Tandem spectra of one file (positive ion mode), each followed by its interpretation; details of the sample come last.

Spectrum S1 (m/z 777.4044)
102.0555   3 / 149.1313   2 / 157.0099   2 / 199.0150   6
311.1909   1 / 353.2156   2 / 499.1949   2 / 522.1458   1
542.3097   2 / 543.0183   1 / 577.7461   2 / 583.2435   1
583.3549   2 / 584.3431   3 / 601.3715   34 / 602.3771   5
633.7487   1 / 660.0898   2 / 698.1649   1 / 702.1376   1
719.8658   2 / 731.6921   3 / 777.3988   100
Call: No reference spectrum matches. Formula: undetermined. Neutral losses: C6H8O6 to 601.3715. Fragments with one fitting formula: 102.0555 C4H8NO2+.

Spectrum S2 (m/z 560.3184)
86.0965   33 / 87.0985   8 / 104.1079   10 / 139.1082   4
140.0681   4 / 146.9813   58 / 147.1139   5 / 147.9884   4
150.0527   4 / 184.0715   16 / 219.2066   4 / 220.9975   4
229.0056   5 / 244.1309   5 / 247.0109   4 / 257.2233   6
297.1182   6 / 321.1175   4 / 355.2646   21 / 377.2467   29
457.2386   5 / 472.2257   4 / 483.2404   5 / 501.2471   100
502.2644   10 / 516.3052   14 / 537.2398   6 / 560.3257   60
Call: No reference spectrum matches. Formula: undetermined. Neutral losses: C3H9N to 501.2471. Fragments with one fitting formula: 86.0965 C5H12N+.

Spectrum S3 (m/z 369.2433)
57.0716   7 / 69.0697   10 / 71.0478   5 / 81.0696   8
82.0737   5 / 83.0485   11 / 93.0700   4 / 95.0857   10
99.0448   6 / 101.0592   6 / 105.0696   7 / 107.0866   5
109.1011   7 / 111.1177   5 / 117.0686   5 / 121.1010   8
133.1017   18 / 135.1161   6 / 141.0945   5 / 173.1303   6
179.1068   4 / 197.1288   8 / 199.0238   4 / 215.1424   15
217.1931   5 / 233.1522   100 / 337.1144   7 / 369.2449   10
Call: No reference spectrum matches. Formula: undetermined. Fragments with one fitting formula: 135.1161 C10H15+, 133.1017 C10H13+, 121.1010 C9H13+, 109.1011 C8H13+, 105.0696 C8H9+, 99.0448 C5H7O2+, 95.0857 C7H11+, 81.0696 C6H9+, 69.0697 C5H9+.

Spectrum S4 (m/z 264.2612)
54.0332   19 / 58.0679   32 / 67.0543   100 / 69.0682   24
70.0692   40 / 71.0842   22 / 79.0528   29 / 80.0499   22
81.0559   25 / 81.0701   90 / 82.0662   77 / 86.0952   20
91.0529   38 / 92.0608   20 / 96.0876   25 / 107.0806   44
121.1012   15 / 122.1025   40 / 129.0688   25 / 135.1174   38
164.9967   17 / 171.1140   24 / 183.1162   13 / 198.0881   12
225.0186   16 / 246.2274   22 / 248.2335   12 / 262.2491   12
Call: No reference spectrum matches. Formula: undetermined. Fragments with one fitting formula: 54.0332 C3H4N+.

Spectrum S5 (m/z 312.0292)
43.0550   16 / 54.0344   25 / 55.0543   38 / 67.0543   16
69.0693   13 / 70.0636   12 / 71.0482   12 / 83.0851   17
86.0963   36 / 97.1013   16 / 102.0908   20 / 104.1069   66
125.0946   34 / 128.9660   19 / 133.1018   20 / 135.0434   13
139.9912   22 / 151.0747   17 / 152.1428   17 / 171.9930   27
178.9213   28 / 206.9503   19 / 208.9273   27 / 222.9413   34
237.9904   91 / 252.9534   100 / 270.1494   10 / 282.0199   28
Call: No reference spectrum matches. Formula: undetermined. Neutral losses: CH2O to 282.0199. Fragments with one fitting formula: 104.1069 C5H14NO+, 97.1013 C7H13+, 86.0963 C5H12N+, 83.0851 C6H11+, 69.0693 C5H9+, 67.0543 C5H7+, 55.0543 C4H7+, 54.0344 C3H4N+. Commonly read as 104.1069 (choline), 86.0963 (leucine or isoleucine immonium), though other structures fit.

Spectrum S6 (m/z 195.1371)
43.0543   57 (C3H7+) / 55.0550   66 (C4H7+) / 67.0549   100 (C5H7+) / 79.0530   33
80.9991   18 / 81.0326   19 (C5H5O+) / 81.0690   52 (C6H9+) / 91.0522   30
93.0701   99 (C7H9+) / 95.0822   28 / 102.9683   10 / 105.0686   39
128.9604   28 / 133.0590   10 / 140.9178   12 / 177.1282   63
180.0903   44
Call: Ion C12H19O2+, likely [M+H]+ of C12H18O2; structure open.
Chance of each structure for C12H18O2 [M+H]+: Sedanolide, CCCCC1OC(=O)C2=CCCCC21 (0.39) | not listed (0.61)

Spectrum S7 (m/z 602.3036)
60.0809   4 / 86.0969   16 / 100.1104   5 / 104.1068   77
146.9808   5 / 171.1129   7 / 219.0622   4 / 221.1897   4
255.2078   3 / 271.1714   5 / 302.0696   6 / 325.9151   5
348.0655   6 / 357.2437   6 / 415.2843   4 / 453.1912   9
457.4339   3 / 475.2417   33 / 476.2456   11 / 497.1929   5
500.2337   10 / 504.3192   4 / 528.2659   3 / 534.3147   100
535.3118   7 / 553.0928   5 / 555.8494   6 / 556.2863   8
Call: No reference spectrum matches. Formula: undetermined. Fragments with one fitting formula: 104.1068 C5H14NO+, 86.0969 C5H12N+. Commonly read as 104.1068 (choline), though other structures fit.

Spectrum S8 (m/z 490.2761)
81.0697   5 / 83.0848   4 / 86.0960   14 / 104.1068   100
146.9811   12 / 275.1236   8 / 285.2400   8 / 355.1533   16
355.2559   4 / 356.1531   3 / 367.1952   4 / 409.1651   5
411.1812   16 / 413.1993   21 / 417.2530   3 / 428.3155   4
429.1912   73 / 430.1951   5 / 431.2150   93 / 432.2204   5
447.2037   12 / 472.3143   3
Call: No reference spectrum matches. Formula: undetermined. Fragments with one fitting formula: 104.1068 C5H14NO+, 86.0960 C5H12N+. Commonly read as 104.1068 (choline), though other structures fit.

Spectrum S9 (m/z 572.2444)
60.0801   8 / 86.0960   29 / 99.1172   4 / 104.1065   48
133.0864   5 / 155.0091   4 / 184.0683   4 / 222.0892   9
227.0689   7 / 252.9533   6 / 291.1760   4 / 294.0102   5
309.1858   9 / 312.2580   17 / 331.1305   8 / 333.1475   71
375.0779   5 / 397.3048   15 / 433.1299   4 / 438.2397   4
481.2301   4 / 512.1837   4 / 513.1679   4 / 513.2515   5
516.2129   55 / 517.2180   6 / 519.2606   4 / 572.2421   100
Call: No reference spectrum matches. Formula: undetermined. Fragments with one fitting formula: 133.0864 C6H13O3+, 104.1065 C5H14NO+, 99.1172 C7H15+, 86.0960 C5H12N+, 60.0801 C3H10N+. Commonly read as 104.1065 (choline), 86.0960 (leucine or isoleucine immonium), though other structures fit.

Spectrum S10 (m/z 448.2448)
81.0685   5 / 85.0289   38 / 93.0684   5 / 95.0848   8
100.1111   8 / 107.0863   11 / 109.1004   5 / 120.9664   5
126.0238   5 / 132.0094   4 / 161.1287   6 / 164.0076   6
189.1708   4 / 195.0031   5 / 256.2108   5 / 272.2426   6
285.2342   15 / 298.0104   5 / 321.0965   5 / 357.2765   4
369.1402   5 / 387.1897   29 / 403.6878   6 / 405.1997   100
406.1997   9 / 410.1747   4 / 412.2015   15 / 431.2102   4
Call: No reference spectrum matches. Formula: undetermined. Fragments with one fitting formula: 109.1004 C8H13+, 95.0848 C7H11+, 85.0289 C4H5O2+.

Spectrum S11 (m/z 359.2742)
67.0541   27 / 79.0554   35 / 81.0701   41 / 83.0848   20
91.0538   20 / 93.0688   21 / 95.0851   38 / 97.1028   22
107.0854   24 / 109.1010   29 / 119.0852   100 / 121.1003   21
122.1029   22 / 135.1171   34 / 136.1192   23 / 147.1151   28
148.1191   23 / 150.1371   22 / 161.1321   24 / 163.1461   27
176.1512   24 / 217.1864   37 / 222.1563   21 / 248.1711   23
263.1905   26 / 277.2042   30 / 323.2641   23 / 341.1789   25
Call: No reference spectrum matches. Formula: undetermined. Fragments with one fitting formula: 161.1321 C12H17+, 135.1171 C10H15+, 121.1003 C9H13+, 119.0852 C9H11+, 109.1010 C8H13+, 107.0854 C8H11+, 95.0851 C7H11+, 91.0538 C7H7+, 83.0848 C6H11+, 81.0701 C6H9+, 67.0541 C5H7+. Commonly read as 91.0538 (benzyl or tropylium), though other structures fit.

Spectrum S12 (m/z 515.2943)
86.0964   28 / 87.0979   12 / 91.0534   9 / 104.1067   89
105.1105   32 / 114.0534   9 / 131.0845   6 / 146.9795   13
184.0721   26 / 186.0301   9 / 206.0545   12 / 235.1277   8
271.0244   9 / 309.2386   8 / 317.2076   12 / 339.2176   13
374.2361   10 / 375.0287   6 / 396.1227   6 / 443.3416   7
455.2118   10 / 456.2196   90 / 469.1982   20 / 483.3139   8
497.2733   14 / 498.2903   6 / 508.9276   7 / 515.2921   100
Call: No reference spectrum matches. Formula: undetermined. Fragments with one fitting formula: 104.1067 C5H14NO+, 91.0534 C7H7+, 86.0964 C5H12N+. Commonly read as 104.1067 (choline), though other structures fit.

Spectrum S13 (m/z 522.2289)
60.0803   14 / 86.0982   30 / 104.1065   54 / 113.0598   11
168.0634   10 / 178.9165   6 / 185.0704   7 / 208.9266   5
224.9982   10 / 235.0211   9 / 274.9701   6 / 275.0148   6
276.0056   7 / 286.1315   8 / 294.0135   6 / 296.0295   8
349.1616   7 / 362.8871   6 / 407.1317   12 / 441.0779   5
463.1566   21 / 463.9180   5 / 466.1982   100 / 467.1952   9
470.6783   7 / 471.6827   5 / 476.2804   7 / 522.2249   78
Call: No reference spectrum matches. Formula: undetermined. Neutral losses: C3H9N to 463.1566. Fragments with one fitting formula: 113.0598 C6H9O2+, 104.1065 C5H14NO+, 60.0803 C3H10N+. Commonly read as 104.1065 (choline), though other structures fit.

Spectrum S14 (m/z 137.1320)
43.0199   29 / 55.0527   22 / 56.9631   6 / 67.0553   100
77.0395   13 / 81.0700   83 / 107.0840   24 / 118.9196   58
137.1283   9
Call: Ion formula probably C10H17+.

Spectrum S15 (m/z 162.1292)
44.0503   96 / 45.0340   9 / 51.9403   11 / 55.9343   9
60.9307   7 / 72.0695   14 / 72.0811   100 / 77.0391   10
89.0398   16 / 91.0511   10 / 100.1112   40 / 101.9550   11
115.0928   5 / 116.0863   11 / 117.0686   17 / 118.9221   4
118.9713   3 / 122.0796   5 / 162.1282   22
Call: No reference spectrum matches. Formula: undetermined. Fragments with one fitting formula: 100.1112 C6H14N+, 77.0391 C6H5+, 44.0503 C2H6N+.

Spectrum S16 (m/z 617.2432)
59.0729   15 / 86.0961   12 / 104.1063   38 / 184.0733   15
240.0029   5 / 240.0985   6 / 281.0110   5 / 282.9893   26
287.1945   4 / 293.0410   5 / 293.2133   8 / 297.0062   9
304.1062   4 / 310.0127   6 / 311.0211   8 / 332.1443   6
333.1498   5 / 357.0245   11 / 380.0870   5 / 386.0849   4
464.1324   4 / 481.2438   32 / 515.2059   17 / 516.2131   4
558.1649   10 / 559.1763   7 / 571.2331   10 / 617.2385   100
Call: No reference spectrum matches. Formula: undetermined. Fragments with one fitting formula: 104.1063 C5H14NO+, 86.0961 C5H12N+. Commonly read as 104.1063 (choline), though other structures fit.

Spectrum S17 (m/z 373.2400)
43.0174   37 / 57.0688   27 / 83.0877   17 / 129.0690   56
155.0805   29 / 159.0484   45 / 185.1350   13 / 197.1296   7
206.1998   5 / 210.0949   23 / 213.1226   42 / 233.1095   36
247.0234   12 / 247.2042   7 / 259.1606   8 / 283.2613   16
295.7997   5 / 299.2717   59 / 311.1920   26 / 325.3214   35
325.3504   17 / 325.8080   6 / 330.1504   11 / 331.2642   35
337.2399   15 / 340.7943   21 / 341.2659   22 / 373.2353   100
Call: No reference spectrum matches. Formula: undetermined. Fragments with one fitting formula: 129.0690 C10H9+, 43.0174 C2H3O+.

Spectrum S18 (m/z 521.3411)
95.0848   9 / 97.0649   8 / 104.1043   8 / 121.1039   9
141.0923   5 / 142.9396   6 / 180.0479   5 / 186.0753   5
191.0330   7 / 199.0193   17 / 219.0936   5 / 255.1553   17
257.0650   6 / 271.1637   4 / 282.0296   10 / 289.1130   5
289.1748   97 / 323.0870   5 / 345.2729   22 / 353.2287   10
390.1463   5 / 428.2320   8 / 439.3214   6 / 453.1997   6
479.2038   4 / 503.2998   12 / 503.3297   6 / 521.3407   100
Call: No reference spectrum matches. Ranked ion formulas (unconfirmed): C25H49N2O9+, score 0.56. The first would be C25H48N2O9 as [M+H]+. Under C25H49N2O9+: fragments: 503.3297 C25H47N2O8+, 353.2287 C15H33N2O7+, 345.2729 C18H37N2O4+, 289.1748 C13H25N2O5+, 271.1637 C13H23N2O4+, 257.0650 C11H13O7+, 255.1553 C9H23N2O6+, 199.0193 C3H7N2O8+, 191.0330 C10H7O4+, 186.0753 C8H12NO4+, 97.0649 C6H9O+, 95.0848 C7H11+.

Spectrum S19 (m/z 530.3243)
81.0694   4 (C6H9+) / 86.0950   4 / 100.1110   4 (C6H14N+) / 104.1069   80 (C5H14NO+)
184.0731   100 (C5H15NO4P+) / 185.0754   4 / 197.1300   3 / 237.1093   3
295.2242   3 / 312.0263   15 / 333.1470   4 / 390.9746   3
471.2493   3 / 494.3219   5 / 501.7729   5 / 512.3171   7
513.3181   6
Call: Ion C27H49NO7P+, likely [M+H]+ of C27H48NO7P; structure open. Likely class: Glycerophospholipids.

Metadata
Organism: Homo sapiens
Acquired on: 6545 Q-TOF LC/MS
Title: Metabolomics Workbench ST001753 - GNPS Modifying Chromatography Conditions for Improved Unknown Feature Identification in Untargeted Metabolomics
